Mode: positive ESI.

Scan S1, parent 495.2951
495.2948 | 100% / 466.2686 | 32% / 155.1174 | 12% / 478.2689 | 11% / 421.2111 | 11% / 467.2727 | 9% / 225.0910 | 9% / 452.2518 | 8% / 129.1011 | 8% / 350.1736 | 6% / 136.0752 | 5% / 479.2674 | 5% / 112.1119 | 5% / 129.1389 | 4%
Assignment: Ion C28H39N4O4+, likely [M+H]+ of C28H38N4O4; structure open. Likely class: Macrolactams. A better scan would help confirm this. Retention time: 172 s.
Ranked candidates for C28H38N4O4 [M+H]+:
  O=C1CC2NCCCNCCCCN(CCCN1)C(=O)CCc1ccc(O)c(c1)Oc1ccc2cc1 (in silico): 0.12
  not listed: 0.88
Assigned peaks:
  112.1119 C7H14N+
  129.1389 C7H17N2+
  136.0752 C8H10NO+
  155.1174 C8H15N2O+
  225.0910 C15H13O2+
  350.1736 C22H24NO3+ (C6H15N3O lost)
  421.2111 C25H29N2O4+ (C3H10N2 lost)
  452.2518 C26H34N3O4+ (C2H5N lost)
  466.2686 C27H36N3O4+ (CH3N lost)
  478.2689 C28H36N3O4+ (NH3 lost)
  495.2948 C28H39N4O4+ (precursor)

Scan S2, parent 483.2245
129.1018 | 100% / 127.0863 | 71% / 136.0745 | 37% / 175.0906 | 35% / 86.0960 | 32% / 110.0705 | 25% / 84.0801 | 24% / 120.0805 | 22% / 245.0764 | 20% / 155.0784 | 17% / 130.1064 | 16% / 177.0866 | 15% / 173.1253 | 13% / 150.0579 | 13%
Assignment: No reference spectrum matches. Formula: undetermined. Fragments with one fitting formula: 86.0960 C5H12N+, 84.0801 C5H10N+. Retention time: 173 s.

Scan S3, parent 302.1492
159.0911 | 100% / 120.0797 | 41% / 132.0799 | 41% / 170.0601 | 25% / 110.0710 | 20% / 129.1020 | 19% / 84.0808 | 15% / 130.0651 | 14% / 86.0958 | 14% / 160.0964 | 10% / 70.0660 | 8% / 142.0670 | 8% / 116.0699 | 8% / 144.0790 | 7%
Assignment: Likely trp-pro, NC(Cc1c[nH]c2ccccc12)C(=O)N1CCCC1C(=O)O or a close isomer (C16H19N3O3, [M+H]+). Likely class: Carboxylic acids and derivatives. Retention time: 173 s.
Ranked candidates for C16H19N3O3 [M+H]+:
  trp-pro, NC(Cc1c[nH]c2ccccc12)C(=O)N1CCCC1C(=O)O: 0.80
  not listed: 0.20
Assigned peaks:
  70.0660 C4H8N+
  84.0808 C5H10N+
  86.0958 C5H12N+
  110.0710 C5H8N3+ (C11H12O3 lost)
  116.0699 C5H10NO2+ (C11H10N2O lost)
  130.0651 C9H8N+ (C7H12N2O3 lost)
  132.0799 C9H10N+ (C7H10N2O3 lost)
  144.0790 C10H10N+ (C6H10N2O3 lost)
  159.0911 C10H11N2+ (C6H9NO3 lost)
  170.0601 C11H8NO+ (C5H12N2O2 lost)

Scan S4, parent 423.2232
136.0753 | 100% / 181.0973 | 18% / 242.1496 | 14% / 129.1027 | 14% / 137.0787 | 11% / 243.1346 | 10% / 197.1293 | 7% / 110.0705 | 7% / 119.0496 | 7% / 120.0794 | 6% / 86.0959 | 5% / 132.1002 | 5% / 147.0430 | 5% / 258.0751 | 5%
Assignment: Best ion formula, uncertain: C20H31N4O6+. A better scan would help confirm this. Retention time: 174 s.
Ranked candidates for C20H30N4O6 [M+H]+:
  NCCCCN(CCCN)C(=O)C(Cc1ccc(O)cc1)NC(=O)C1OC1C(=O)O: 0.10
  Tyr-Gln-Leu, CC(C)CC(NC(=O)C(CCC(N)=O)NC(=O)C(N)Cc1ccc(O)cc1)C(=O)O: 0.07
  Gln-Tyr-Ile, CCC(C)C(NC(=O)C(Cc1ccc(O)cc1)NC(=O)C(N)CCC(N)=O)C(=O)O: 0.03
  not listed: 0.80
Assigned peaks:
  86.0959 C5H12N+
  110.0705 C5H8N3+
  119.0496 C8H7O+
  132.1002 C6H14NO2+
  136.0753 C8H10NO+
  147.0430 C9H7O2+
  181.0973 C9H13N2O2+
  197.1293 C15H17+

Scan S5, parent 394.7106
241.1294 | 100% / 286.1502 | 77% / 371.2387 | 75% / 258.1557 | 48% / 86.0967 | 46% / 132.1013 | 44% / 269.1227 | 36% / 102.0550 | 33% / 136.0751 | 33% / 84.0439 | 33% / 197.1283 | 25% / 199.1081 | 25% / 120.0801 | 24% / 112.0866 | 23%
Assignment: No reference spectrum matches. Formula: undetermined. Fragments with one fitting formula: 102.0550 C4H8NO2+, 86.0967 C5H12N+. Retention time: 175 s.

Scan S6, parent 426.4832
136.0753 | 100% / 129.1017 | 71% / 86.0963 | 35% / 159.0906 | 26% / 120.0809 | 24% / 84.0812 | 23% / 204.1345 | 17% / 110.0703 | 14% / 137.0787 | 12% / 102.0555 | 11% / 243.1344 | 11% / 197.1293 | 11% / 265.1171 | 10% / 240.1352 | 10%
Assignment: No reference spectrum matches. Formula: undetermined. Fragments with one fitting formula: 102.0555 C4H8NO2+, 86.0963 C5H12N+, 84.0812 C5H10N+. Retention time: 177 s.

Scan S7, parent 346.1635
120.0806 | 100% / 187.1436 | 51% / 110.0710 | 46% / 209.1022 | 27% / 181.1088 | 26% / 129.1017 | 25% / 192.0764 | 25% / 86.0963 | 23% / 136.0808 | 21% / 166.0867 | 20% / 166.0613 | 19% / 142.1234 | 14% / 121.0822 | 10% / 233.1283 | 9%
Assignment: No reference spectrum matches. Formula: undetermined. Fragments with one fitting formula: 86.0963 C5H12N+. Retention time: 177 s.

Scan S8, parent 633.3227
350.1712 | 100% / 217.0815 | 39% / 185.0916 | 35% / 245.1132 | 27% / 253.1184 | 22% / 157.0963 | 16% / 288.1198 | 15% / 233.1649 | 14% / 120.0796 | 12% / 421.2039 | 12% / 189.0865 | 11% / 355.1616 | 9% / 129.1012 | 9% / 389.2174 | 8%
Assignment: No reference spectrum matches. Formula: undetermined. Retention time: 178 s.

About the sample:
Organism: Mus musculus
MS platform: impact
Study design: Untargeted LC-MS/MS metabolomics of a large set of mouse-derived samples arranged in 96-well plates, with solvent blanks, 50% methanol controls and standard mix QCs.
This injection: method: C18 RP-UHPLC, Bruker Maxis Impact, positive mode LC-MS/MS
